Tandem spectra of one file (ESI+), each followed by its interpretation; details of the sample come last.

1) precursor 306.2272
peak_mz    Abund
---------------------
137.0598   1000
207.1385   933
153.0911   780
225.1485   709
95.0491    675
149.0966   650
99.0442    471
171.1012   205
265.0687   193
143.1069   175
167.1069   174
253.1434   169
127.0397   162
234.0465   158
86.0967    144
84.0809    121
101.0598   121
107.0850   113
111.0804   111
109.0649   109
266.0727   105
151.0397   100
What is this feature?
Tentative composition C15H32NO5+. This scan alone may not settle the call. Estimated probability 0.71. Eluted at 80 s.
Peak formulas, by exact mass: m/z 95.0491 C6H7O+ | m/z 99.0442 C5H7O2+ | m/z 101.0598 C5H9O2+ | m/z 107.0850 C8H11+ | m/z 109.0649 C7H9O+ | m/z 111.0804 C7H11O+ | m/z 127.0397 C6H7O3+ | m/z 137.0598 C8H9O2+ | m/z 143.1069 C8H15O2+ | m/z 149.0966 C10H13O+ | m/z 153.0911 C9H13O2+ | m/z 167.1069 C10H15O2+ | m/z 207.1385 C13H19O2+ loss of C2H13NO3 | m/z 225.1485 C13H21O3+ loss of C2H11NO2

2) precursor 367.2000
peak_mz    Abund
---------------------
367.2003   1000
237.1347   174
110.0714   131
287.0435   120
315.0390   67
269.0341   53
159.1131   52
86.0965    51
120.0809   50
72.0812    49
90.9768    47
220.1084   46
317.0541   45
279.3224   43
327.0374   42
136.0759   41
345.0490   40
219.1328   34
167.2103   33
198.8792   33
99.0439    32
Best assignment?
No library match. No formula scored well. By mass alone: 136.0759 C8H10NO+, 120.0809 C8H10N+, 86.0965 C5H12N+, 72.0812 C4H10N+. Eluted at 82 s.

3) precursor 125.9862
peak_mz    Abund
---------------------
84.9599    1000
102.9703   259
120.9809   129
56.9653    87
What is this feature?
Probably not a sample metabolite as such: calcium adduct ion, CaC3H4NO2+. Estimated probability 0.65. Eluted at 82 s.

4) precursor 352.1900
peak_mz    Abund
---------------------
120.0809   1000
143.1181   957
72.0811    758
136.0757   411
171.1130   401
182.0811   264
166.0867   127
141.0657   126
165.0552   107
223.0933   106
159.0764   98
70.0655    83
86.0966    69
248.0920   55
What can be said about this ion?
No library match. Candidate ion formulas, none certain: C14H30N3O5S+ (92% of fragment height). By mass alone: 159.0764 C6H11N2O3+, 143.1181 C7H15N2O+, 141.0657 C6H9N2O2+, 120.0809 C8H10N+, 86.0966 C5H12N+, 72.0811 C4H10N+, 70.0655 C4H8N+. Eluted at 82 s.

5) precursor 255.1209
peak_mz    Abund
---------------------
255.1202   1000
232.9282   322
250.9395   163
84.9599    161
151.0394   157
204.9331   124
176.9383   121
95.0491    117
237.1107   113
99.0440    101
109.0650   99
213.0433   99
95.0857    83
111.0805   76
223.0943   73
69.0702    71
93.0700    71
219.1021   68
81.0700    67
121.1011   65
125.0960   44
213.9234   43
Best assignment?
Tentative composition C11H20NaO5+. Eluted at 83 s.

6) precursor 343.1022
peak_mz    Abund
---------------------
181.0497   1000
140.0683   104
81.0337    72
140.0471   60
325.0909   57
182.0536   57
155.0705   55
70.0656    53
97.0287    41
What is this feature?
[M+H-H2O]+ of C15H20O10; a weak lead is COc1cc(C(=O)OCC2OC(O)C(O)C(O)C2O)cc(OC)c1O or something close to it. Estimated probability 0.58. Eluted at 83 s.
Structure candidates for C15H20O10 [M+H-H2O]+, most likely first: 0.58 COc1cc(C(=O)OCC2OC(O)C(O)C(O)C2O)cc(OC)c1O | 0.05 Benzoic acid + 1O, 2MeO, O-Hex, COc1cc(C(=O)OC2OC(CO)C(O)C(O)C2O)cc(OC)c1O | 0.37 something else
Peak formulas, by exact mass: m/z 81.0337 C5H5O+ | m/z 97.0287 C5H5O2+ | m/z 155.0705 C8H11O3+ | m/z 181.0497 C9H9O4+ | m/z 325.0909 C15H17O8+ loss of H2O

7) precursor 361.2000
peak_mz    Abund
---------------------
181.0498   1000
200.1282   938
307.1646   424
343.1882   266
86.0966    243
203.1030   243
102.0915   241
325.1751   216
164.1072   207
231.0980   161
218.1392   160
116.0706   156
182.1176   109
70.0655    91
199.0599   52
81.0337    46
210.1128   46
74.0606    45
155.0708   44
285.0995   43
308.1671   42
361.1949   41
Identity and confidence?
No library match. No formula scored well. By mass alone: 164.1072 C10H14NO+, 116.0706 C5H10NO2+, 102.0915 C5H12NO+, 86.0966 C5H12N+, 70.0655 C4H8N+. Eluted at 85 s.

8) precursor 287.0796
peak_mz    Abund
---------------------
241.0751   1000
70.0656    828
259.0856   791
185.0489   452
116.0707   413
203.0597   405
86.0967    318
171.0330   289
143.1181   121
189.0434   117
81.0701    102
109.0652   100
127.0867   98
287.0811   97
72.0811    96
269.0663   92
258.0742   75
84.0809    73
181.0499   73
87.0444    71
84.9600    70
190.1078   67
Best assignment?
Tentative composition C13H16KN2O3+. This ion alone may not settle the call. Estimated probability 0.56. Eluted at 85 s.
Peak formulas, by exact mass: m/z 70.0656 C4H8N+ | m/z 72.0811 C4H10N+ | m/z 81.0701 C6H9+ | m/z 84.0809 C5H10N+ | m/z 86.0967 C5H12N+ | m/z 87.0444 C4H7O2+ | m/z 109.0652 C7H9O+ | m/z 116.0707 C5H10NO2+ | m/z 127.0867 C6H11N2O+ | m/z 171.0330 C8H8KN2+ | m/z 189.0434 C8H10KN2O+ loss of C5H6O2 | m/z 241.0751 C12H14KN2O+ loss of CH2O2 | m/z 259.0856 C12H16KN2O2+ loss of CO | m/z 287.0811 C13H16KN2O3+ (precursor)

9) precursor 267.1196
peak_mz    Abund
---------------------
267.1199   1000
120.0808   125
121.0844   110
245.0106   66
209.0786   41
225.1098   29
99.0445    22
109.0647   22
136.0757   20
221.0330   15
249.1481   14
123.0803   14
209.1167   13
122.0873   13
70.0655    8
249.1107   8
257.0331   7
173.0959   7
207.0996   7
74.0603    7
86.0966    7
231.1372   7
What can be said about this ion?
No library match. No formula scored well. Precursor loses C2H2O to 225.1098. By mass alone: 99.0445 C5H7O2+, 74.0603 C3H8NO+, 70.0655 C4H8N+. Eluted at 85 s.

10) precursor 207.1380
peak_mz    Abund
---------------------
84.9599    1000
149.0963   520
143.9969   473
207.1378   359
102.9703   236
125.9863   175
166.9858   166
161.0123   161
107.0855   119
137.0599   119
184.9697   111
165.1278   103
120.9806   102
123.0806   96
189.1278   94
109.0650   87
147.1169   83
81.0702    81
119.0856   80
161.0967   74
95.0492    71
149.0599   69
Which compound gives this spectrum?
The ion is C13H19O2+. Some main peaks are unassigned, so the spectrum may be mixed. Eluted at 85 s.

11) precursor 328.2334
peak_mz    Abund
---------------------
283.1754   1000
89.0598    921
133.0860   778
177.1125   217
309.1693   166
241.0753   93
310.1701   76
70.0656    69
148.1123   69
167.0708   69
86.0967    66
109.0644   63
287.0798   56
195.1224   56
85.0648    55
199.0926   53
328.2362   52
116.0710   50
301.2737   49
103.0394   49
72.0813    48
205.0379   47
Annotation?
[M+NH4]+ of C14H30O7; best candidate, uncertain: CCOCCOCCOCCOCCOCCOCCO. Class: Organooxygen compounds. Estimated probability 0.60. Eluted at 86 s.
Structure candidates for C14H30O7 [M+NH4]+, most likely first: 0.60 CCOCCOCCOCCOCCOCCOCCO | 0.40 something else
Peak formulas, by exact mass: m/z 85.0648 C5H9O+ | m/z 89.0598 C4H9O2+ | m/z 103.0394 C4H7O3+ | m/z 109.0644 C7H9O+ | m/z 167.0708 C9H11O3+ | m/z 177.1125 C8H17O4+ | m/z 195.1224 C8H19O5+ | m/z 283.1754 C12H27O7+ loss of C2H7N | m/z 328.2362 C14H34NO7+ (precursor)

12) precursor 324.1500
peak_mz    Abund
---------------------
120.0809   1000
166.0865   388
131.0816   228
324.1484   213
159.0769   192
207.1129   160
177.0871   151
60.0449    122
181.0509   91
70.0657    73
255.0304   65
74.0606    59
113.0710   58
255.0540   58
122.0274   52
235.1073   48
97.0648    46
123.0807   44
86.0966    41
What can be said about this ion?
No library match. No formula scored well. By mass alone: 131.0816 C5H11N2O2+, 120.0809 C8H10N+, 113.0710 C5H9N2O+, 74.0606 C3H8NO+, 70.0657 C4H8N+, 60.0449 C2H6NO+. Eluted at 86 s.

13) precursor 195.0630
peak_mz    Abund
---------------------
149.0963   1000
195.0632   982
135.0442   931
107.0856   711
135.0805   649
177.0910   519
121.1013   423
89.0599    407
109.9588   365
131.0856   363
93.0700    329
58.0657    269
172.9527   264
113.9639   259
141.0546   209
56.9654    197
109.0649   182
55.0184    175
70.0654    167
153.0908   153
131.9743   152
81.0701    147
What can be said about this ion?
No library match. No formula scored well. By mass alone: 93.0700 C7H9+, 89.0599 C4H9O2+, 81.0701 C6H9+, 58.0657 C3H8N+, 55.0184 C3H3O+. Eluted at 86 s.

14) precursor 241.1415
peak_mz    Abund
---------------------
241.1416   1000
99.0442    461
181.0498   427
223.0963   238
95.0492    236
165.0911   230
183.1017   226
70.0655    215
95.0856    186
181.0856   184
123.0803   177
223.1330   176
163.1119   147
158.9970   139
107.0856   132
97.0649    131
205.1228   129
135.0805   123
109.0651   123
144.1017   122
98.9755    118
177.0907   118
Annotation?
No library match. No formula scored well. By mass alone: 70.0655 C4H8N+. Eluted at 87 s.

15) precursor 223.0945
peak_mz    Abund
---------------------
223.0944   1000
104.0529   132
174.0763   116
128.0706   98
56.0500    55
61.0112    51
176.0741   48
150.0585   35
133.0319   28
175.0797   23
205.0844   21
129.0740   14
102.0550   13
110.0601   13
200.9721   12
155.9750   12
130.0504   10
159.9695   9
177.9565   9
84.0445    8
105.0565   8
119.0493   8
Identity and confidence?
The ion is C10H16NaO4+. This ion alone may not settle the call. Eluted at 87 s.

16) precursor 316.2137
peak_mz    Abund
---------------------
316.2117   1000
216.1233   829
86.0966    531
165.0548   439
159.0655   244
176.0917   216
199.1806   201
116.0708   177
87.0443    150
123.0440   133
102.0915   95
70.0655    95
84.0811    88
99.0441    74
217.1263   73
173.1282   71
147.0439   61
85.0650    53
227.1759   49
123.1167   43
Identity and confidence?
Tentative composition C16H30NO5+. This scan alone may not settle the call. Estimated probability 0.72. Eluted at 89 s.
Structure candidates for C16H29NO5 [M+H]+, most likely first: 0.31 COC(=O)CCC(=O)OCCN1C(C)(C)CC(O)CC1(C)C | 0.04 C=C(CC(=O)OC)OOCCN1C(C)(C)CC(O)CC1(C)C | 0.65 something else
Peak formulas, by exact mass: m/z 70.0655 C4H8N+ | m/z 84.0811 C5H10N+ | m/z 85.0650 C5H9O+ | m/z 86.0966 C5H12N+ | m/z 87.0443 C4H7O2+ | m/z 99.0441 C5H7O2+ | m/z 102.0915 C5H12NO+ | m/z 116.0708 C5H10NO2+ | m/z 123.0440 C7H7O2+ | m/z 123.1167 C9H15+ | m/z 147.0439 C9H7O2+ | m/z 159.0655 C7H11O4+ | m/z 165.0548 C9H9O3+ | m/z 176.0917 C7H14NO4+ | m/z 216.1233 C10H18NO4+ | m/z 316.2117 C16H30NO5+ (precursor)

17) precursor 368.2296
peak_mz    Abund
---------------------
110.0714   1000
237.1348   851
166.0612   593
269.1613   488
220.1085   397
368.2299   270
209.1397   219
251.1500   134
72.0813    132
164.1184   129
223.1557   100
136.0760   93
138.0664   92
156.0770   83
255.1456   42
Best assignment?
[M+H]+ of C17H29N5O4; a weak lead is CC(C)CC(NC(=O)C(Cc1cnc[nH]1)NC(=O)C(N)C(C)C)C(=O)O or something close to it. Class: Polypeptides. Estimated probability 0.52. Eluted at 89 s.
Structure candidates for C17H29N5O4 [M+H]+, most likely first: 0.12 CCC(C)C(NC(=O)C(Cc1cnc[nH]1)NC(=O)C(N)C(C)C)C(=O)O | 0.12 CC(C)CC(NC(=O)C(Cc1cnc[nH]1)NC(=O)C(N)C(C)C)C(=O)O | 0.76 something else
Peak formulas, by exact mass: m/z 72.0813 C4H10N+ | m/z 110.0714 C5H8N3+ | m/z 136.0760 C8H10NO+ | m/z 138.0664 C6H8N3O+ | m/z 156.0770 C6H10N3O2+ | m/z 164.1184 C9H14N3+ | m/z 166.0612 C7H8N3O2+ | m/z 209.1397 C10H17N4O+ | m/z 220.1085 C11H14N3O2+ | m/z 223.1557 C11H19N4O+ | m/z 237.1348 C11H17N4O2+ | m/z 251.1500 C12H19N4O2+ | m/z 255.1456 C11H19N4O3+ | m/z 269.1613 C12H21N4O3+ loss of C5H9NO | m/z 368.2299 C17H30N5O4+ (precursor)

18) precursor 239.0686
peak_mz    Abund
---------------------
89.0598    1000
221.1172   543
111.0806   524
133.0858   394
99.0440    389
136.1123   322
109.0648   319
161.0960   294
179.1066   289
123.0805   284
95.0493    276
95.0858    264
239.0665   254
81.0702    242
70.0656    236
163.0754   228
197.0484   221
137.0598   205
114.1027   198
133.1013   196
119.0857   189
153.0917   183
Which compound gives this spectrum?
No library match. No formula scored well. By mass alone: 119.0857 C9H11+, 111.0806 C7H11O+, 95.0858 C7H11+, 95.0493 C6H7O+, 89.0598 C4H9O2+, 81.0702 C6H9+, 70.0656 C4H8N+. Eluted at 89 s.

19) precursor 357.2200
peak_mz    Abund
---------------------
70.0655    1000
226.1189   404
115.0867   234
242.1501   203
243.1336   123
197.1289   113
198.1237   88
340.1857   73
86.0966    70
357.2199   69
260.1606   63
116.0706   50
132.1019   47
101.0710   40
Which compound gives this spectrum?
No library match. No formula scored well. By mass alone: 115.0867 C5H11N2O+, 86.0966 C5H12N+, 70.0655 C4H8N+. Eluted at 90 s.

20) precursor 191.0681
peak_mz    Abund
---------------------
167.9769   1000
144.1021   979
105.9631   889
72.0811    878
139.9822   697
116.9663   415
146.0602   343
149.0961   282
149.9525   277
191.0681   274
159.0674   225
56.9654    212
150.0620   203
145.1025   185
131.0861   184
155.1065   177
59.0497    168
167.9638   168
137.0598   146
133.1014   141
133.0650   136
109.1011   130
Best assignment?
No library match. No formula scored well. By mass alone: 72.0811 C4H10N+, 59.0497 C3H7O+. Eluted at 90 s.

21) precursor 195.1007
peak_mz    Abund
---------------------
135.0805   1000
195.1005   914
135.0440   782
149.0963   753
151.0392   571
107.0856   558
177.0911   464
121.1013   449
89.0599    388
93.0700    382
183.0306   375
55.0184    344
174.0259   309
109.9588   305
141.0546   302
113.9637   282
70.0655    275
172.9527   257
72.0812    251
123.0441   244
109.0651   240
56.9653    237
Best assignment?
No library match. No formula scored well. Precursor loses H2O to 177.0911, CH2O2 to 149.0963, C2H4O2 to 135.0805. By mass alone: 149.0963 C10H13O+, 109.0651 C7H9O+, 107.0856 C8H11+, 93.0700 C7H9+, 89.0599 C4H9O2+, 72.0812 C4H10N+, 70.0655 C4H8N+, 55.0184 C3H3O+. Eluted at 91 s.

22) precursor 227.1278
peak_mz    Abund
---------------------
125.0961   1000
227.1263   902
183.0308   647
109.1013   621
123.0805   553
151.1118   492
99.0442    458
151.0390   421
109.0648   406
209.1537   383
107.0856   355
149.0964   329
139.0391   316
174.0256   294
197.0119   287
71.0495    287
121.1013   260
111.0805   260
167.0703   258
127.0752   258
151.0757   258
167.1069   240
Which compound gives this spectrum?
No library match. No formula scored well. Precursor loses C2H4O2 to 167.1069. By mass alone: 149.0964 C10H13O+, 139.0391 C7H7O3+, 109.1013 C8H13+, 107.0856 C8H11+, 99.0442 C5H7O2+, 71.0495 C4H7O+. Eluted at 92 s.

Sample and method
Species: Homo sapiens
Acquired on: Q Exactive
Preparation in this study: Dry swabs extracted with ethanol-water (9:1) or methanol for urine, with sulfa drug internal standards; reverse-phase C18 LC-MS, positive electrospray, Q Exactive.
Run details: extract: ethanol-water (9:1); method: C18 positive ESI, Q Exactive; material: vagina; clinical group: healthy
Dataset: Amerindians UrbanizationGradient
Keywords: feces, urine, skin, urban
MassIVE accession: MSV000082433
